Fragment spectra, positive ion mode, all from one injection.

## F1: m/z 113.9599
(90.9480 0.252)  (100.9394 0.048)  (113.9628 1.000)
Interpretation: Likely inorganic or metal-containing ion. A better scan would help confirm this. Estimated probability 0.75. Retention time: 5.5 min.

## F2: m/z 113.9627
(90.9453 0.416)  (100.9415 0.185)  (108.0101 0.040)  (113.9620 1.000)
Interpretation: Likely inorganic or metal-containing ion. A better scan would help confirm this. Estimated probability 0.73. Retention time: 6.1 min.

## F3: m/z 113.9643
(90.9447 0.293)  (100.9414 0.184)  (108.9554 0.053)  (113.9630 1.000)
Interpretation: Reads as iron adduct ion (FeC2H4NO+). Estimated probability 0.96. Retention time: 5.9 min.

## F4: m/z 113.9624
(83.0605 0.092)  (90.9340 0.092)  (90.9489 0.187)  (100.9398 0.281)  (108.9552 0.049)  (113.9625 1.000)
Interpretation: Likely inorganic or metal-containing ion. Estimated probability 0.65. Retention time: 2.5 min.

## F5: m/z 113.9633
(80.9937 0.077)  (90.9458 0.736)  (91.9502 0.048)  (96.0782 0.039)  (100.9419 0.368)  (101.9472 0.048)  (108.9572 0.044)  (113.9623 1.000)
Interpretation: Likely inorganic or metal-containing ion. Estimated probability 0.80. Retention time: 6.8 min.

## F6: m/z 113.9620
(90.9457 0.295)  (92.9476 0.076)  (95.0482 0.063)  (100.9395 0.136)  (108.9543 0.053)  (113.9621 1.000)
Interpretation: Likely inorganic or metal-containing ion. Estimated probability 0.65. Retention time: 4.4 min.

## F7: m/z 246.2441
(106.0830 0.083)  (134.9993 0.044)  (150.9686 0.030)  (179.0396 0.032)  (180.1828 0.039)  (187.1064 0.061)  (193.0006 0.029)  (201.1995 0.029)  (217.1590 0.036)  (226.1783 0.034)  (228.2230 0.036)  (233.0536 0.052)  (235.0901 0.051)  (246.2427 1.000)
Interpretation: The ion is C14H32NO2+. A better scan would help confirm this. Retention time: 3.9 min.

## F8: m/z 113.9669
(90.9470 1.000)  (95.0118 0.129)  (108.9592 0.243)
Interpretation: Likely inorganic or metal-containing ion. Estimated probability 0.80. Retention time: 5.5 min.

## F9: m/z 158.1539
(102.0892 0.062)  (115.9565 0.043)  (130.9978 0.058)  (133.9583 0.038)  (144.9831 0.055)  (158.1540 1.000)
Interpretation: Best ion formula, uncertain: C9H20NO+. Retention time: 4.2 min.

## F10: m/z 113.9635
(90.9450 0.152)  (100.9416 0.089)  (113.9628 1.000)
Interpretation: Reads as iron adduct ion (FeC2H4NO+). A better scan would help confirm this. Estimated probability 0.94. Retention time: 5.0 min.

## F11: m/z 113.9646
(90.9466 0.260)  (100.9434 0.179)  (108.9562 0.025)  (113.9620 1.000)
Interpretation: Reads as iron adduct ion (FeC2H4NO+). Estimated probability 0.96. Retention time: 6.7 min.

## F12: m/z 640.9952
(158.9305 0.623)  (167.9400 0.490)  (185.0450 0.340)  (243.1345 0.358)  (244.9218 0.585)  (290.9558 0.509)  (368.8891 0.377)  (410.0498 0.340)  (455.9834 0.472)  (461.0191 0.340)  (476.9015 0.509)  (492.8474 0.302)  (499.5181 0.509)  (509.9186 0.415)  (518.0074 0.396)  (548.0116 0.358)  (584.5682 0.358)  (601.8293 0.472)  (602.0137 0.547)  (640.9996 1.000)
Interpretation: Likely inorganic or metal-containing ion. Estimated probability 0.65. Retention time: 1.3 min.

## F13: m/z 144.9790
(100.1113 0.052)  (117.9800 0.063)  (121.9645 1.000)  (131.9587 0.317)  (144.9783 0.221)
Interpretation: Likely inorganic or metal-containing ion. A better scan would help confirm this. Estimated probability 0.78. Retention time: 7.5 min.

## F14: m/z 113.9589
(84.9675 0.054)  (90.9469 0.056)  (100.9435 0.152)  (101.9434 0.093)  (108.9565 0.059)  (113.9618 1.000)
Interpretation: Likely inorganic or metal-containing ion. Estimated probability 0.65. Retention time: 4.4 min.

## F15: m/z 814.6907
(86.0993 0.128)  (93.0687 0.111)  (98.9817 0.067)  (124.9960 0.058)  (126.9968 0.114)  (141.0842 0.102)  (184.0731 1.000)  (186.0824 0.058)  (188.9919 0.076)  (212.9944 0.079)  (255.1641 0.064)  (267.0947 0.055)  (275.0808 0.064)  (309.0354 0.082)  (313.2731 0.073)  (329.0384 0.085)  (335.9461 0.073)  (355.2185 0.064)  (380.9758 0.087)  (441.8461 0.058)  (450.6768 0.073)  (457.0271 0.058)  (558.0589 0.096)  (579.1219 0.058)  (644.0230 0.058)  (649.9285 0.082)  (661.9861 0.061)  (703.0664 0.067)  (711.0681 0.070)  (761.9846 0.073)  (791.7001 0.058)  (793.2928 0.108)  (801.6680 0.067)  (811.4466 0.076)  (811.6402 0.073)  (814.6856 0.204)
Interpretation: Tentatively the lipid SM 42:2;O2 (C47H93N2O6P, [M+H]+). What was isolated is the M+1 isotope of that ion. Estimated probability 0.56. Retention time: 6.7 min.

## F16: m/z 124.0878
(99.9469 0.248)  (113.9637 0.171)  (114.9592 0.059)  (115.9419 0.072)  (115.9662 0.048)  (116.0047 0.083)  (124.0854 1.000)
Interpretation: Likely inorganic or metal-containing ion. Estimated probability 0.80. Retention time: 7.3 min.

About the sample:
Run details: a blank or control run
